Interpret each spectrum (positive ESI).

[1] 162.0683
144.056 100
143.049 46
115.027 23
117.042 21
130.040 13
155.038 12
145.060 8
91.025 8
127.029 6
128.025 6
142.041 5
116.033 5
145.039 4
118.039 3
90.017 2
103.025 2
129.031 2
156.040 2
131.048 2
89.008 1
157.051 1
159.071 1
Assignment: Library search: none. No confident formula. Precursor loses H2O to 144.056. Elutes at 3.1 min.

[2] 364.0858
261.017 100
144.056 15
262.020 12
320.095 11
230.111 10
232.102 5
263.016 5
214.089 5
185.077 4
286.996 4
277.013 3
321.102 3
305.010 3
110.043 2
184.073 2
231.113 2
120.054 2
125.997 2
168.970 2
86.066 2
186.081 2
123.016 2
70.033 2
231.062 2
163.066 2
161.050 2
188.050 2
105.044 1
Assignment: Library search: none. No confident formula. Precursor loses CO2 to 320.095. Low-mass fragments fit 144.056 C8H6N3+. Elutes at 2.0 min.

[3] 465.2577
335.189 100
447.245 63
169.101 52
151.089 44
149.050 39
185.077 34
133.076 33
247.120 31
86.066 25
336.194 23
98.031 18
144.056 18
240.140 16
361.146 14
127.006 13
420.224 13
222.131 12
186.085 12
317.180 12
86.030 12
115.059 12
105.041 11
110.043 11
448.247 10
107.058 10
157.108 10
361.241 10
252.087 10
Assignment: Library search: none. No confident formula. Precursor loses H2O to 447.245. Low-mass fragments fit 169.101 C13H13+, 157.108 C6H13N4O+, 133.076 C8H9N2+. Elutes at 3.2 min.

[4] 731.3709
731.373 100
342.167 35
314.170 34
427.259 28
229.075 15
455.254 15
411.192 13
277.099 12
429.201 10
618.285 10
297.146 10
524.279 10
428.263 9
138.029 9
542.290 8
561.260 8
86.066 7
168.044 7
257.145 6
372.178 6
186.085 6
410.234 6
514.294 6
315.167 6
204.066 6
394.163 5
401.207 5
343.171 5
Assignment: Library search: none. No confident formula. Low-mass fragments fit 138.029 C5H4N3O2+. Elutes at 2.3 min.

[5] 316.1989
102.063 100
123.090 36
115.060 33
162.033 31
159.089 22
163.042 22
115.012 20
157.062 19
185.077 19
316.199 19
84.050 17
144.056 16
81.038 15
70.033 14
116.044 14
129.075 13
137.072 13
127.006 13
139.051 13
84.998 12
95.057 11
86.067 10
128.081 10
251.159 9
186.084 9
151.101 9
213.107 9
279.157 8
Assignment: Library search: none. No confident formula. Low-mass fragments fit 128.081 C5H10N3O+. Elutes at 2.3 min.

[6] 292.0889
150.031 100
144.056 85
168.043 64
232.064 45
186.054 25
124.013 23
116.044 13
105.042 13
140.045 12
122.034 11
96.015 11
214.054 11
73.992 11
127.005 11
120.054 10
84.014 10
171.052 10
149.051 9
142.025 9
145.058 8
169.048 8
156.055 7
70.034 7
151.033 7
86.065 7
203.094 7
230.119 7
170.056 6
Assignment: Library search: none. No confident formula. Low-mass fragments fit 170.056 C6H8N3O3+, 156.055 C9H6N3+. Elutes at 1.7 min.

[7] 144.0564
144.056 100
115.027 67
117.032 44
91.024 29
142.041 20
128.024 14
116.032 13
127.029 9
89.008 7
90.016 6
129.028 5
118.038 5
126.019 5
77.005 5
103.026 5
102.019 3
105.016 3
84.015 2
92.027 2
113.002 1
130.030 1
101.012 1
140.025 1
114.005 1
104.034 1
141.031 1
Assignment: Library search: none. No confident formula. Precursor loses NH3 to 127.029. Elutes at 3.1 min.

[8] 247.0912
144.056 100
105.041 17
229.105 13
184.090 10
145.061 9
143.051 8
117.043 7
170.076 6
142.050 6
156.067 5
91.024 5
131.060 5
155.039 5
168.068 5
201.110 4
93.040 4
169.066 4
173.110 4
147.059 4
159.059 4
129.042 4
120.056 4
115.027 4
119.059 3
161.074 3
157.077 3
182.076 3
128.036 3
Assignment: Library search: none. Formula candidates: C13H15N2OS+ (score 0.12, explains 36%). Low-mass fragments fit 142.050 C6H8NO3+. Elutes at 3.1 min.

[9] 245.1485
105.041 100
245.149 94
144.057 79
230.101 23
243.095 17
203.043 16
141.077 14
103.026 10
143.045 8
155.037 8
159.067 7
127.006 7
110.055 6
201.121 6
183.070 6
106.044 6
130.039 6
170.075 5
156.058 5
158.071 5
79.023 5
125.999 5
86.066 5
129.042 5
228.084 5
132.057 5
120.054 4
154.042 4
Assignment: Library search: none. No confident formula. Low-mass fragments fit 143.045 C5H7N2O3+, 130.039 C7H4N3+. Elutes at 2.8 min.

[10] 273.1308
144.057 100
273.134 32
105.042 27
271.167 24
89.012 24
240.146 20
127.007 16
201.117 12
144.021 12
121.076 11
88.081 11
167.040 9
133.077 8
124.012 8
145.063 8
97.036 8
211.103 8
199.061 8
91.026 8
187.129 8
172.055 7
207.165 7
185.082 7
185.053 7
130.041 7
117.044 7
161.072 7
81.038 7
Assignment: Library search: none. No confident formula. Low-mass fragments fit 121.076 C7H9N2+. Elutes at 3.2 min.

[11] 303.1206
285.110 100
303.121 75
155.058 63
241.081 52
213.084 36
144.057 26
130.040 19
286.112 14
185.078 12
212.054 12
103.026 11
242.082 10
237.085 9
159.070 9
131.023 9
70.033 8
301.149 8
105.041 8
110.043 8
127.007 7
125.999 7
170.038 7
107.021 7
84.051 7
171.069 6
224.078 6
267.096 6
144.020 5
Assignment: Best ion formula, uncertain: C15H20NaO5+. Elutes at 2.5 min.

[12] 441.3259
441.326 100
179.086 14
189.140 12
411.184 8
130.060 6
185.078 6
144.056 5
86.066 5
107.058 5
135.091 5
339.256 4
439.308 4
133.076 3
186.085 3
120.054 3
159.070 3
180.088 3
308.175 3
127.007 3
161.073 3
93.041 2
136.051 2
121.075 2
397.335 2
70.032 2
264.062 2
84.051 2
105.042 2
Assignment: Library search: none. No confident formula. Precursor loses CO2 to 397.335. Low-mass fragments fit 135.091 C8H11N2+, 133.076 C8H9N2+. Elutes at 3.1 min.

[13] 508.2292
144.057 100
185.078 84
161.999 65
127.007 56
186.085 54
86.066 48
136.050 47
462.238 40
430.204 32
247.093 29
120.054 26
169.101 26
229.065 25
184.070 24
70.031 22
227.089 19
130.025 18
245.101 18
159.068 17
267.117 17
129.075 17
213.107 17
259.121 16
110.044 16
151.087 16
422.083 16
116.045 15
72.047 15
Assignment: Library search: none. No confident formula. Low-mass fragments fit 169.101 C13H13+, 151.087 C8H11N2O+. Elutes at 3.1 min.

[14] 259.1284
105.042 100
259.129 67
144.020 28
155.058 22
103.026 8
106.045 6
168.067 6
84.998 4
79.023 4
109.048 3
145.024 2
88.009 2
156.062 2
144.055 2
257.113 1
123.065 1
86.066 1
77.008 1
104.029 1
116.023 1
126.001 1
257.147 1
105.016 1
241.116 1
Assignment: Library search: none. Formula candidates: C11H19N2O5+ (score 0.71, explains 57%). The first would be C11H18N2O5 as [M+H]+. Elutes at 2.7 min.

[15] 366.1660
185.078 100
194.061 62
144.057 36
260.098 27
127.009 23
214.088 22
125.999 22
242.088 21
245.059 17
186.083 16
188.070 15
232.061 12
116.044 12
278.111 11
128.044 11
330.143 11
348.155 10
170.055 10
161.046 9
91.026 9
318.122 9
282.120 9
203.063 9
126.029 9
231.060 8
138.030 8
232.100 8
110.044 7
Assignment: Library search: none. No confident formula. Precursor loses H2O to 348.155, 2 H2O to 330.143. Low-mass fragments fit 170.055 C6H8N3O3+, 138.030 C5H4N3O2+. Elutes at 1.4 min.

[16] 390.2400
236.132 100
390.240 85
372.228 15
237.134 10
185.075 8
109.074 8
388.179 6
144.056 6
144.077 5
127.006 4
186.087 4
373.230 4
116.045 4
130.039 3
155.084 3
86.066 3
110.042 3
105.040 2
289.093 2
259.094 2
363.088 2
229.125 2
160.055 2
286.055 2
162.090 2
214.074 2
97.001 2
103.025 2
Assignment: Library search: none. No confident formula. Precursor loses H2O to 372.228. Low-mass fragments fit 144.077 C5H10N3O2+. Elutes at 3.0 min.

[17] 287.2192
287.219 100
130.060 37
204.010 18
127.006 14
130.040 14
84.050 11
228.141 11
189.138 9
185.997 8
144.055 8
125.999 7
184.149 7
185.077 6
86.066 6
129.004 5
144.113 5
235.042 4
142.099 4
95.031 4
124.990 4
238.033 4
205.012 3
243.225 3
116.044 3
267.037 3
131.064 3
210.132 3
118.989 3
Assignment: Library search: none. No confident formula. Elutes at 1.3 min.

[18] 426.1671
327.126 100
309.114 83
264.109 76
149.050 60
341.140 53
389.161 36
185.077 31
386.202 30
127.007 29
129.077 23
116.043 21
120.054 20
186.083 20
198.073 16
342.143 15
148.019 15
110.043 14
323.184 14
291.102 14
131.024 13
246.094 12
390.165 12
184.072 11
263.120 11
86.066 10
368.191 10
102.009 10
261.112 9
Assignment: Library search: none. No confident formula. Elutes at 2.3 min.

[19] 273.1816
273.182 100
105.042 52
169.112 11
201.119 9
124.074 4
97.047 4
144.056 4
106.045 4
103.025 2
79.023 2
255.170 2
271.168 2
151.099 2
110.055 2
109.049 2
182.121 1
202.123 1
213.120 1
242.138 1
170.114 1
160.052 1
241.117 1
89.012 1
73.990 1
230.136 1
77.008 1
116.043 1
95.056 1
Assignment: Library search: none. Formula candidates: C13H25N2O4+ (score 0.63, explains 41%). The first would be C13H24N2O4 as [M+H]+. Elutes at 3.0 min.

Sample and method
Species named by the depositors: Several mushrooms species
Mass spectrometer: impact HD
Sample: extract: methanol; setting: wild collected, mushroom festival, rural; material: mushroom fruiting body tissue
Project: Mount Pisgah Mushrooms 2019 Samples
